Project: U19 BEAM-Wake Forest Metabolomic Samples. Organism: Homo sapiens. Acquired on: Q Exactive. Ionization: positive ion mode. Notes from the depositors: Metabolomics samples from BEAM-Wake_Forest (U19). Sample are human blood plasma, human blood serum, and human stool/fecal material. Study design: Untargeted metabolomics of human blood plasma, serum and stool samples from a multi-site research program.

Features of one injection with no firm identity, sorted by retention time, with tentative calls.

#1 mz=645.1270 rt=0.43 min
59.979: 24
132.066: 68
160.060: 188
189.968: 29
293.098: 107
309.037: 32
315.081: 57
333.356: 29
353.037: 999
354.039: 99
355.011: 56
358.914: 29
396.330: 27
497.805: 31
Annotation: Low-mass fragments fit 160.060 C6H10NO4+, 132.066 C5H10NO3+.

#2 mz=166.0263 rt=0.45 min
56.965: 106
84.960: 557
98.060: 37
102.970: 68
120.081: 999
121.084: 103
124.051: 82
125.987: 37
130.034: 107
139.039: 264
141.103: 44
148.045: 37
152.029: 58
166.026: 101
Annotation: Unassigned.

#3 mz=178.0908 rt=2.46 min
56.050: 279 C3H6N+
57.053: 27
87.044: 16
88.022: 29
90.948: 25
102.055: 999 C4H8NO2+ (loss of C3H8S)
103.058: 108
105.034: 28
128.951: 31
131.082: 55
137.965: 11
155.975: 27
159.076: 34
178.091: 14 precursor
Annotation: Likely formula C7H15NO2S ([M+H]+, ion C7H16NO2S+). Class: Carboxylic acids and derivatives. (p = 0.89)

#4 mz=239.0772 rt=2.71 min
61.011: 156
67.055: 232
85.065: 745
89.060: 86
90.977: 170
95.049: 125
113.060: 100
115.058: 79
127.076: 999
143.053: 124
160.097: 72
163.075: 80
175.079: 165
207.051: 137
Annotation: Losses from the precursor: CH4O to 207.051. Tentative formulas, best first: C9H19O3S2+ (71% of fragment height). The first would be C9H18O3S2 as [M+H]+. Under C9H19O3S2+: fragments: 207.051 C8H15O2S2+, 175.079 C8H15O2S+, 143.053 C7H11OS+, 127.076 C7H11O2+, 115.058 C6H11S+, 113.060 C6H9O2+, 95.049 C6H7O+, 89.060 C4H9O2+, 85.065 C5H9O+, 67.055 C5H7+, 61.011 C2H5S+.

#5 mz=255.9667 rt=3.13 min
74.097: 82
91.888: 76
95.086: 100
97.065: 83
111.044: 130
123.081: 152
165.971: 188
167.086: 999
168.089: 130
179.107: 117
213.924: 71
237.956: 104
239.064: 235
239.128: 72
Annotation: Losses from the precursor: H2O to 237.956.

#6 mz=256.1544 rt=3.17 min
62.982: 88
97.065: 101 C6H9O+
111.044: 183 C6H7O2+
111.081: 114 C7H11O+
121.101: 87 C9H13+
123.081: 70 C8H11O+
137.097: 114 C9H13O+
141.878: 69
167.086: 999 C13H11+ (loss of H11NO4)
168.089: 139
193.123: 135 C12H17O2+ (loss of CH5NO2)
194.019: 190
239.064: 324
239.128: 106 C13H19O4+ (loss of NH3)
Annotation: Likely formula C13H18O4 ([M+NH4]+, ion C13H22NO4+). Class: Benzene and substituted derivatives. This scan alone may not settle the call. (p = 0.91).
Possible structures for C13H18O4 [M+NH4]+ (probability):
  2-(2-ethoxyethoxy)ethyl benzoate, CCOCCOCCOC(=O)c1ccccc1 0.20
  other 0.80

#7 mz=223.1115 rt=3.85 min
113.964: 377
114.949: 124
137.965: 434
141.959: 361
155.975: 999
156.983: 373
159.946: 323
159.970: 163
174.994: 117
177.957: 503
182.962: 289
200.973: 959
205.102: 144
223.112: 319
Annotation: Losses from the precursor: H2O to 205.102.

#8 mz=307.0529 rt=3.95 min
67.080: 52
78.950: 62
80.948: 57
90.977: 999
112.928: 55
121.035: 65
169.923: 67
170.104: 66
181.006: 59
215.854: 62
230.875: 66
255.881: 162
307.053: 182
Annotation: Reads as inorganic or metal-containing ion. (p = 0.65)

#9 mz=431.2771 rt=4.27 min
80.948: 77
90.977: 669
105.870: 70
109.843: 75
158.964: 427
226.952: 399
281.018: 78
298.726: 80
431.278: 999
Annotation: Composition C24H40NaO5+; not identified further. This scan alone may not settle the call. Some main peaks are unassigned, so the spectrum may be mixed.

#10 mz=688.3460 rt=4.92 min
67.055: 365 C5H7+
79.054: 393 C6H7+
86.060: 250 C4H8NO+
91.054: 532 C7H7+
93.070: 291 C7H9+
95.086: 283 C7H11+
105.070: 313 C8H9+
122.060: 999 C7H8NO+
140.071: 557 C7H10NO2+
152.071: 591 C8H10NO2+
170.081: 260 C8H12NO3+
188.092: 889 C8H14NO4+
385.274: 629 C25H37O3+
386.278: 245
Annotation: Tentatively CCC=CCC=CCC=CCC=CCC=CCC=CCCC(=O)OC(CO)COP(=O)(O)OCCNCC1(O)OCC(O)C(O)C1O or a related isomer (C33H54NO12P, [M+H]+). (p = 0.51).
Possible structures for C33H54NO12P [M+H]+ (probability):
  CCC=CCC=CCC=CCC=CCC=CCC=CCCC(=O)OCC(O)COP(=O)(O)OCCNCC1(O)OCC(O)C(O)C1O 0.30
  CCC=CCC=CCC=CCC=CCC=CCC=CCCC(=O)OC(CO)COP(=O)(O)OCCNCC1(O)OCC(O)C(O)C1O 0.29
  other 0.41

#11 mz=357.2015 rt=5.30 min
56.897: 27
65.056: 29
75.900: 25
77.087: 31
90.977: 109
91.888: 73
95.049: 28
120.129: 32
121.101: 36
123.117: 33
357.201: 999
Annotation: Low-mass fragments fit 123.117 C9H15+, 121.101 C9H13+.

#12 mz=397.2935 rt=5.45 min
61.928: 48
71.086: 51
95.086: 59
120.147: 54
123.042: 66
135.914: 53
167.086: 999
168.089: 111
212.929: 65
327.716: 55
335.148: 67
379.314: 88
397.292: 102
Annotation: Low-mass fragments fit 95.086 C7H11+, 71.086 C5H11+.

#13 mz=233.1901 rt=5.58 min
57.070: 119 C4H9+
97.065: 113 C6H9O+
102.055: 392
107.049: 276 C7H7O+
124.087: 122
132.066: 144
135.081: 999 C9H11O+ (loss of C7H14)
136.084: 121
149.096: 125 C10H13O+ (loss of C6H12)
160.061: 120
163.112: 465 C11H15O+ (loss of C5H10)
164.115: 82
221.842: 83
233.190: 129 precursor
Annotation: Ion formula probably C16H25O+. The call may need more than this one scan. (p = 0.84)

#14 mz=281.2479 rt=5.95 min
55.055: 340 C4H7+
57.070: 586 C4H9+
64.978: 329
67.055: 264 C5H7+
69.070: 999 C5H9+
71.086: 461 C5H11+
81.070: 893 C6H9+
83.086: 786 C6H11+
90.977: 380
95.086: 727 C7H11+
97.101: 593 C7H13+
99.081: 284 C6H11O+
109.101: 422 C8H13+
111.117: 254 C8H15+
Annotation: Composition C18H33O2+; not identified further. This scan alone may not settle the call. (p = 0.92)

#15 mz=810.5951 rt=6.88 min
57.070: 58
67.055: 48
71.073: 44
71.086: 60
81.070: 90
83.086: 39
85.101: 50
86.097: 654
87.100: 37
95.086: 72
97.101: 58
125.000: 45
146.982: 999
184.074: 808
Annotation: Low-mass fragments fit 97.101 C7H13+, 95.086 C7H11+, 86.097 C5H12N+, 85.101 C6H13+, 81.070 C6H9+, 71.086 C5H11+, 57.070 C4H9+.

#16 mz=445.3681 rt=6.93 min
57.070: 146 C4H9+
69.070: 248 C5H9+
71.086: 177 C5H11+
81.070: 111 C6H9+
83.086: 221 C6H11+
95.086: 220 C7H11+
97.101: 101 C7H13+
109.101: 184 C8H13+
123.117: 84 C9H15+
165.091: 999 C10H13O2+
166.095: 191
191.107: 86 C12H15O2+
205.122: 84 C13H17O2+
377.244: 143
Annotation: Likely formula C29H48O3 ([M+H]+, ion C29H49O3+). Class: Prenol lipids. (p = 0.73)

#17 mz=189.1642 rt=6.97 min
69.070: 191 C5H9+
95.086: 251 C7H11+ (loss of C7H10)
105.070: 200 C8H9+ (loss of C6H12)
106.905: 205
107.061: 187
107.086: 353 C8H11+ (loss of C6H10)
108.904: 211
119.086: 361 C9H11+ (loss of C5H10)
133.102: 502 C10H13+ (loss of C4H8)
147.117: 295 C11H15+ (loss of C3H6)
148.087: 334
149.082: 362
149.931: 182
189.164: 999 precursor
Annotation: Ion formula probably C14H21+. (p = 0.80)

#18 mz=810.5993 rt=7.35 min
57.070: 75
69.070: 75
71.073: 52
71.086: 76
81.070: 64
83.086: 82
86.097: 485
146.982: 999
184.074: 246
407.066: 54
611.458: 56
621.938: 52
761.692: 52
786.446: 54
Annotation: Composition C46H85NO8P+; not identified further. This scan alone may not settle the call. Some main peaks are unassigned, so the spectrum may be mixed.

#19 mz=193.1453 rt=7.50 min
70.065: 424 C4H8N+
85.076: 406 C4H9N2+
97.076: 333 C5H9N2+ (loss of C5H8N2)
109.076: 476 C6H9N2+ (loss of C4H8N2)
110.071: 530 C5H8N3+ (loss of C5H9N)
111.092: 874 C6H11N2+ (loss of C4H6N2)
112.087: 722 C5H10N3+ (loss of C5H7N)
124.087: 358 C6H10N3+ (loss of C4H7N)
136.087: 999 C7H10N3+ (loss of C3H7N)
138.103: 378 C7H12N3+ (loss of C3H5N)
151.098: 537 C7H11N4+ (loss of C3H6)
152.118: 356 C8H14N3+ (loss of C2H3N)
153.114: 762 C7H13N4+ (loss of C3H4)
177.114: 499
Annotation: Ion formula probably C10H17N4+. (p = 0.81)

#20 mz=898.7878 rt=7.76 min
55.055: 263 C4H7+
57.070: 320 C4H9+
67.055: 739 C5H7+
69.070: 447 C5H9+
79.054: 325 C6H7+
81.070: 999 C6H9+
83.086: 463 C6H11+
93.070: 320 C7H9+
95.086: 988 C7H11+
107.086: 300 C8H11+
109.101: 604 C8H13+
121.101: 358 C9H13+
123.117: 343 C9H15+
133.102: 249 C10H13+
Annotation: Ion formula probably C57H104NO6+.

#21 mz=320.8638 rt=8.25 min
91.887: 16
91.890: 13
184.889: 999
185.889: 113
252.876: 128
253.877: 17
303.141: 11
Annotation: Reads as inorganic or metal-containing ion. (p = 0.80)

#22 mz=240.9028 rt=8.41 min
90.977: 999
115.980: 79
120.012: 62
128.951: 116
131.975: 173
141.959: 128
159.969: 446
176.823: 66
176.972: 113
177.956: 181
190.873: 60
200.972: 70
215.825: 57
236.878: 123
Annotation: Reads as inorganic or metal-containing ion. (p = 0.65)

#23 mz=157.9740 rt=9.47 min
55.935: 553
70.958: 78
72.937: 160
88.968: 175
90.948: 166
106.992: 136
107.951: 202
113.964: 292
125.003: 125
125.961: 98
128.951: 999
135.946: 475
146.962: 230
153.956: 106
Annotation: Reads as inorganic or metal-containing ion. (p = 0.80)
